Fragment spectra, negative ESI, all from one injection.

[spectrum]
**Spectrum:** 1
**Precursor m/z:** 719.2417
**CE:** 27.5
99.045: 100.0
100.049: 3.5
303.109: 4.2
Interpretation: Tentative formulas, best first: C31H43O19- 0.74; C42H40O9P- 0.17. Under C31H43O19-: fragments: 303.109 C13H19O8-, 99.045 C5H7O2-.

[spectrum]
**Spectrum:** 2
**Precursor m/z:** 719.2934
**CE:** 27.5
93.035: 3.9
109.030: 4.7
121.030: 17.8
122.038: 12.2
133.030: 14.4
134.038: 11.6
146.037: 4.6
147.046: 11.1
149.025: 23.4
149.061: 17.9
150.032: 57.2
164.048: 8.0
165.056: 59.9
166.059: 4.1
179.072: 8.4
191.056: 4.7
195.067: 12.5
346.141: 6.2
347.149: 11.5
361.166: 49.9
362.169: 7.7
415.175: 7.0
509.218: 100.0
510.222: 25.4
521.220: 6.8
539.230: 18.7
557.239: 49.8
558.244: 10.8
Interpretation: Neutral losses: C6H12O6 to 539.230. Tentative formulas, best first: C37H43N4O11- 0.10.

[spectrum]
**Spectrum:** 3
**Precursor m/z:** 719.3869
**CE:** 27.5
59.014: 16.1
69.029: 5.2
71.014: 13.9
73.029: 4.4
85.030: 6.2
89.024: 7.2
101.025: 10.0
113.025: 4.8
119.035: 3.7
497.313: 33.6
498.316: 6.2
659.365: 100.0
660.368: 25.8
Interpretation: Tentative composition C36H55N4O11-.

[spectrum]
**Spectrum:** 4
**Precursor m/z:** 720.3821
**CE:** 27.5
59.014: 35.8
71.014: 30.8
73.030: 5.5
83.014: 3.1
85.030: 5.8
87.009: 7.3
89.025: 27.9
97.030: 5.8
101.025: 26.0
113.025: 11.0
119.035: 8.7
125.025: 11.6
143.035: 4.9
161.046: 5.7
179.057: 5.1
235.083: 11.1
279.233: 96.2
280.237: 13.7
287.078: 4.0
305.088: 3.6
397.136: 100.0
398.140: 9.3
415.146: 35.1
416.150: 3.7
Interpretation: By mass alone: 161.046 C6H9O5-, 125.025 C6H5O3-, 119.035 C4H7O4-, 113.025 C5H5O3-, 101.025 C4H5O3-, 97.030 C5H5O2-, 89.025 C3H5O3-, 87.009 C3H3O3-, 85.030 C4H5O2-, 73.030 C3H5O2-, 71.014 C3H3O2-, 59.014 C2H3O2-.

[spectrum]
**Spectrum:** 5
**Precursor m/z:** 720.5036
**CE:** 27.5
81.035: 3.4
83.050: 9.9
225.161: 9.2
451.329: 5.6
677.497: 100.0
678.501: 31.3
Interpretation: Neutral losses: HNCO to 677.497. By mass alone: 83.050 C5H7O-.

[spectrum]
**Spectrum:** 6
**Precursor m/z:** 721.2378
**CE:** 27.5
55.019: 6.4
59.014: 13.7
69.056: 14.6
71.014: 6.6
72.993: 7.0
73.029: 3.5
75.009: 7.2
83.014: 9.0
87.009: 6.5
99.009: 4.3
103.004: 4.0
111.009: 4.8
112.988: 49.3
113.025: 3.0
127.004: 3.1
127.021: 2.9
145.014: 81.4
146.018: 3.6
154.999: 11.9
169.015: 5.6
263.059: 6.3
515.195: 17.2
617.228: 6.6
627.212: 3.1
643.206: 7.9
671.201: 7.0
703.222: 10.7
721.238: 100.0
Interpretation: By mass alone: 145.014 C5H5O5-, 111.009 C5H3O3-, 99.009 C4H3O3-, 87.009 C3H3O3-, 83.014 C4H3O2-, 75.009 C2H3O3-, 72.993 C2HO3-, 71.014 C3H3O2-, 59.014 C2H3O2-, 55.019 C3H3O-.

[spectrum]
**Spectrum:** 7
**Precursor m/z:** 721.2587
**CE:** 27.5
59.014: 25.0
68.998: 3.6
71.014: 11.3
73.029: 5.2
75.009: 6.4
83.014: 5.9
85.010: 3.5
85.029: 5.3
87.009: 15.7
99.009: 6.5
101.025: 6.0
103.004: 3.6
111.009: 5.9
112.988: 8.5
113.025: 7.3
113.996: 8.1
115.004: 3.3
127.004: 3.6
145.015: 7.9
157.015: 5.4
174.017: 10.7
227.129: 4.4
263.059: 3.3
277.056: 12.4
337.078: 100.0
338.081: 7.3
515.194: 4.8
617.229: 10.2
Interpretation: By mass alone: 157.015 C6H5O5-, 145.015 C5H5O5-, 113.025 C5H5O3-, 111.009 C5H3O3-, 101.025 C4H5O3-, 99.009 C4H3O3-, 87.009 C3H3O3-, 85.029 C4H5O2-, 83.014 C4H3O2-, 75.009 C2H3O3-, 73.029 C3H5O2-, 71.014 C3H3O2-, 59.014 C2H3O2-. Tentative formulas, best first: C31H45O19- 0.43.

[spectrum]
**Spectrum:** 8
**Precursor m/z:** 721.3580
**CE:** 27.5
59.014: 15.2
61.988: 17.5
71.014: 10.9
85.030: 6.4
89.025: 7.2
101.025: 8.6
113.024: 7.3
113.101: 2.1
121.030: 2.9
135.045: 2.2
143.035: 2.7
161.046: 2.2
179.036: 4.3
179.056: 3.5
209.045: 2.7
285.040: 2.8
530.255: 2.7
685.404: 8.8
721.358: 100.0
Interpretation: By mass alone: 161.046 C6H9O5-, 113.024 C5H5O3-, 101.025 C4H5O3-, 89.025 C3H5O3-, 85.030 C4H5O2-, 71.014 C3H3O2-, 59.014 C2H3O2-.

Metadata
Study organism: Platycodon grandiflorus
MS platform: Q Exactive
Title: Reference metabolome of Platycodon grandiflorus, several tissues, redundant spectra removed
